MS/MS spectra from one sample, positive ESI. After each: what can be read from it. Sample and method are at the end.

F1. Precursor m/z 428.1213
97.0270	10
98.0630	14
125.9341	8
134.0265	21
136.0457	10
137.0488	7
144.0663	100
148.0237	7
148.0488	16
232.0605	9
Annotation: The ion is C16H22N5O7S+. A better scan would help confirm this. Retention 53 s.

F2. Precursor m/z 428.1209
97.0301	18
98.0638	18
134.0225	9
136.0394	14	C7H6NO2+
137.0478	13	C7H7NO2+•
144.0662	100	C6H10NO3+
145.0735	7
148.0469	14
176.0442	6	C8H6N3O2+
372.0907	5
Annotation: Ion C16H22N5O7S+, likely [M+H]+ of C16H21N5O7S; structure open. Class: 5'-deoxyribonucleosides. A better scan would help confirm this. Retention 60 s.
Structure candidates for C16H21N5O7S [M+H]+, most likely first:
  CC(=O)NC(CCSCC1OC(n2cnc3c(O)ncnc32)C(O)C1O)C(=O)O (in silico): 18%
  something else: 82%

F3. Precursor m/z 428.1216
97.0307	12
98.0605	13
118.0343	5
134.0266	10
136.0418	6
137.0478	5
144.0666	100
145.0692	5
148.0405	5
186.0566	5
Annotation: Ion C16H22N5O7S+, likely [M+H]+ of C16H21N5O7S; structure open. Retention 68 s.

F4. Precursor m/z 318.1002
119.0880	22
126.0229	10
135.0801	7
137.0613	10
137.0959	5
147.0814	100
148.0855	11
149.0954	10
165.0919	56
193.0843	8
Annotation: Tentative composition C13H20NO6S+. A better scan would help confirm this. Retention 165 s.

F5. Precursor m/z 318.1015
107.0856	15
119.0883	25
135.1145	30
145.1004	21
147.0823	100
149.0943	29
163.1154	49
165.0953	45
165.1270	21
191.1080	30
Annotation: Low-mass fragments fit 145.1004 C11H13+, 107.0856 C8H11+. Retention 170 s.

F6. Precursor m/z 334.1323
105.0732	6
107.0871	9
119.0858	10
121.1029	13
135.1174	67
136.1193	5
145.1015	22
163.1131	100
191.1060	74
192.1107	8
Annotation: Low-mass fragments fit 145.1015 C11H13+, 135.1174 C10H15+, 119.0858 C9H11+. Retention 172 s.

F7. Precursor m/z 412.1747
126.0227	8	C2H8NO3S+
148.0054	100	C4H6NO3S+
269.1473	12
310.0726	8	C12H17NNaO5S+
328.0877	10
372.0758	44
373.0655	7
390.0378	7
390.0912	39
394.1691	9
Annotation: Tentative composition C18H31NNaO6S+. Retention 197 s.

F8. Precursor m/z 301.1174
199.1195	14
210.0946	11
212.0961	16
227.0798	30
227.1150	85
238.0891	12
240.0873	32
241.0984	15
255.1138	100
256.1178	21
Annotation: Ion C16H17N2O4+, likely [M+H]+ of C16H16N2O4; structure open. Retention 218 s.

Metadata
Source given for the study: animalia
MS platform: maXis
Preparation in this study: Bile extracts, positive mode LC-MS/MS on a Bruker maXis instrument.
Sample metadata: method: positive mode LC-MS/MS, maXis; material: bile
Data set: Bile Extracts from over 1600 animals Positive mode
